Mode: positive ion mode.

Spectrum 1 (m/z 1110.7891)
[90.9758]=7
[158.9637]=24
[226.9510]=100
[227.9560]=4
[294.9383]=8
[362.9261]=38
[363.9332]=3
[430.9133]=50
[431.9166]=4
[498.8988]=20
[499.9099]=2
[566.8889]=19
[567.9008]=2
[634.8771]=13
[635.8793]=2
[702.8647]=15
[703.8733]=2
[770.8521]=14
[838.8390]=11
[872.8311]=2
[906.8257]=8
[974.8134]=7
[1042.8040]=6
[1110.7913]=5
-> Reads as salt cluster ion (C16H12O28F6Na15+). Confidence 0.90. Retention 0.6 min.

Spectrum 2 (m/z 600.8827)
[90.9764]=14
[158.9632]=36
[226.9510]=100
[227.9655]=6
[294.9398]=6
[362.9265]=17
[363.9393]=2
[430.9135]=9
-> Likely inorganic or metal-containing ion. Confidence 0.80. Retention 0.5 min.

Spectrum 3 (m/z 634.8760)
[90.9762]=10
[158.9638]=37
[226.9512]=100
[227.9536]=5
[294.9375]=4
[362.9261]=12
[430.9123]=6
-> Likely inorganic or metal-containing ion. Confidence 0.80. Retention 0.9 min.

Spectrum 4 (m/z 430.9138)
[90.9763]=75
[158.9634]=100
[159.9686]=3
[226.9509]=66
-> Reads as salt cluster ion (C6H6O12Na7+). Confidence 0.84. Retention 0.8 min.

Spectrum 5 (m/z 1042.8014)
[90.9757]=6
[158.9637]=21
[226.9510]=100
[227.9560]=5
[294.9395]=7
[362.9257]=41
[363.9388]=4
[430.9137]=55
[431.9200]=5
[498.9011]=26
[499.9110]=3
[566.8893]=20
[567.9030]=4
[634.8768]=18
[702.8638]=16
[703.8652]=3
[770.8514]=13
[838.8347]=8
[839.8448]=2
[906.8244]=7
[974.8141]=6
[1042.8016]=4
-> Reads as salt cluster ion (C15H13O28F3Na15+). Confidence 0.95. Retention 0.5 min.

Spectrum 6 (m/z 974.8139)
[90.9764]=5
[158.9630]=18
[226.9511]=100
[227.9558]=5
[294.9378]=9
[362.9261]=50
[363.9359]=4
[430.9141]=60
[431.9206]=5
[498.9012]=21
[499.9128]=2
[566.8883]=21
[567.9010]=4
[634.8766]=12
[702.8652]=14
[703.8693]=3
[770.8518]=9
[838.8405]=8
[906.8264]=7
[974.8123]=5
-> Reads as salt cluster ion (C14H14O28Na15+). Confidence 0.65. Retention 0.4 min.

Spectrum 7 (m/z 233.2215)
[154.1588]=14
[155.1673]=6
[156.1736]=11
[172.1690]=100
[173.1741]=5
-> By mass alone: 172.1690 C10H22NO+, 156.1736 C10H22N+. Candidate ion formulas, none certain: C12H29N2O2+, score 0.15. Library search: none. Retention 0.8 min.

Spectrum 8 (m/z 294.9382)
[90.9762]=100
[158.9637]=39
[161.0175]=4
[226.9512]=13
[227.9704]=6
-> Likely inorganic or metal-containing ion. Confidence 0.80. Retention 0.5 min.

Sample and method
Source given for the study: food metagenome
Mass spectrometer: maXis
Study design: Untargeted LC-MS/MS metabolomics of non-fermented liquid foods and beverages such as sauces, juices, milks and sodas, from the Global FoodOmics project. Samples are ethanol extracts of diverse food items, with blanks and a standard mix as controls.
Preparation in this study: Standard ethanol extraction of liquid foods; C18 reversed-phase UHPLC on a Bruker maXis Impact, positive polarity data-dependent MS/MS.
Extract: ethanol
Method: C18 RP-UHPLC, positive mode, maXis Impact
Study: GFOP - Food - Plate8 normalLQ
